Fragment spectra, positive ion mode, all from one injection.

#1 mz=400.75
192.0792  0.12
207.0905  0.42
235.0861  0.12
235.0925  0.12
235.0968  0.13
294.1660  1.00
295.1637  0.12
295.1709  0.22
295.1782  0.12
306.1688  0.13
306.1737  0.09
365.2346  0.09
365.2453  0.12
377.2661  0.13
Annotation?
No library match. Formula: undetermined. Elutes at 24.3 min.

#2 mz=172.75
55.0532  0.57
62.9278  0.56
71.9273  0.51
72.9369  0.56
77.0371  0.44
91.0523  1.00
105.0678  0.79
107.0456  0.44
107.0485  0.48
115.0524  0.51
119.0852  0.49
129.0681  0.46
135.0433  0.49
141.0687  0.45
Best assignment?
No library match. Formula: undetermined. Elutes at 24.3 min.

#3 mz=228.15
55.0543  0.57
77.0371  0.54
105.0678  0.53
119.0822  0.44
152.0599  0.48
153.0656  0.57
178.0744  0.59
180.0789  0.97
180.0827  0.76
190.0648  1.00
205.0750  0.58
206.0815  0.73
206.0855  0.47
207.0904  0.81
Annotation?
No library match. Formula: undetermined. Fragments with one fitting formula: 55.0543 C4H7+. Elutes at 24.3 min.

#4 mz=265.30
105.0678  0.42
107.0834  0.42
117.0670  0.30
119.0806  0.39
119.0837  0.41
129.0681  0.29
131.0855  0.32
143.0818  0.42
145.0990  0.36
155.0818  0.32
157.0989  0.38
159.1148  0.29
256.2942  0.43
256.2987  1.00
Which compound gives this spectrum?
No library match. Formula: undetermined. Elutes at 24.3 min.

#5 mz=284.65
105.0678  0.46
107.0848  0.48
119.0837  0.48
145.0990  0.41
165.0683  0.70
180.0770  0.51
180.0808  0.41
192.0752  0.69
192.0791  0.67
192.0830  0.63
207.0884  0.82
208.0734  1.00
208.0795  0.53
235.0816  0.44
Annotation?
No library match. Formula: undetermined. Elutes at 24.3 min.

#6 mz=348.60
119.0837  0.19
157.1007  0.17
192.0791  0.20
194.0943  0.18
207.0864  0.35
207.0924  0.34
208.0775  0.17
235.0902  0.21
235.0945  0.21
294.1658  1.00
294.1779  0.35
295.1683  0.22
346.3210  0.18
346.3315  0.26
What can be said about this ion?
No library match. Formula: undetermined. Elutes at 24.3 min.

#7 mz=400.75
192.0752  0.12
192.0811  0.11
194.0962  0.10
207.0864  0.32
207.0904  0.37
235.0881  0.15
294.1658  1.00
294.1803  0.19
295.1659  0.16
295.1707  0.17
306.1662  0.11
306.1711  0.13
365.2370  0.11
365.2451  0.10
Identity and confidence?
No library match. Formula: undetermined. Elutes at 24.3 min.

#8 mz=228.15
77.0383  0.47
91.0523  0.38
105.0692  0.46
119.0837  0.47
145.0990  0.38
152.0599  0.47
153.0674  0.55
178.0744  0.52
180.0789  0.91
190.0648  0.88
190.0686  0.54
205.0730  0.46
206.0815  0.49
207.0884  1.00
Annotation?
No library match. Formula: undetermined. Fragments with one fitting formula: 77.0383 C6H5+. Elutes at 24.3 min.

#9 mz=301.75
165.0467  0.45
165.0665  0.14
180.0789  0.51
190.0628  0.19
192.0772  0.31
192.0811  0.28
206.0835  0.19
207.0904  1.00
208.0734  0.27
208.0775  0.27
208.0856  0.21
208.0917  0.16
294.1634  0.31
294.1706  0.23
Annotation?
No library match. Formula: undetermined. Elutes at 24.3 min.

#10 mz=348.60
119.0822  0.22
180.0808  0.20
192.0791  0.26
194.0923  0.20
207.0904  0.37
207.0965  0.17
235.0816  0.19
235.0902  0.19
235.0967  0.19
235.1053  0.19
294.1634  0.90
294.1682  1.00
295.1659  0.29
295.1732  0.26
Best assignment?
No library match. Formula: undetermined. Elutes at 24.3 min.

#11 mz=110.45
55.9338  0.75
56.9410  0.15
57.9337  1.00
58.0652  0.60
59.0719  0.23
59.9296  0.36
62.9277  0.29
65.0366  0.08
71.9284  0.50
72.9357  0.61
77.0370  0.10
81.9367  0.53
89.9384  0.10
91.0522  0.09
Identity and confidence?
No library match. Formula: undetermined. Elutes at 24.4 min.

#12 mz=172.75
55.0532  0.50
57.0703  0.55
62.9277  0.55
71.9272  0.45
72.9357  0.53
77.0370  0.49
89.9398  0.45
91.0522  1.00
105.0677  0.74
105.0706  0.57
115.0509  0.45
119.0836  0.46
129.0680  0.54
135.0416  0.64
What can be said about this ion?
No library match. Formula: undetermined. Elutes at 24.4 min.

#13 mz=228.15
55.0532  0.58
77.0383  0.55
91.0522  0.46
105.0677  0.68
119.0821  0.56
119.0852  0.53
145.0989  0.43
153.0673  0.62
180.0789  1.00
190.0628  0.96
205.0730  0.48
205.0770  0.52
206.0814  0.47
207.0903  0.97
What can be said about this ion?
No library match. Formula: undetermined. Fragments with one fitting formula: 119.0852 C9H11+, 77.0383 C6H5+. Elutes at 24.4 min.

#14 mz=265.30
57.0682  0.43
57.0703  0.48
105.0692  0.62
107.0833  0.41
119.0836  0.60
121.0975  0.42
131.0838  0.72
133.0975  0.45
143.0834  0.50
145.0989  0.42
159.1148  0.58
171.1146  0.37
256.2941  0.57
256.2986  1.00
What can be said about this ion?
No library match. Formula: undetermined. Fragments with one fitting formula: 57.0703 C4H9+. Elutes at 24.4 min.

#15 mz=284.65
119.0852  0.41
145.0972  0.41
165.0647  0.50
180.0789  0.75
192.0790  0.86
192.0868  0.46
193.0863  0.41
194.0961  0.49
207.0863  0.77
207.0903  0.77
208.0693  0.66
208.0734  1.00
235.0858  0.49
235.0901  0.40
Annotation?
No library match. Formula: undetermined. Elutes at 24.4 min.

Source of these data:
Organism listed for the study: Water
Preparation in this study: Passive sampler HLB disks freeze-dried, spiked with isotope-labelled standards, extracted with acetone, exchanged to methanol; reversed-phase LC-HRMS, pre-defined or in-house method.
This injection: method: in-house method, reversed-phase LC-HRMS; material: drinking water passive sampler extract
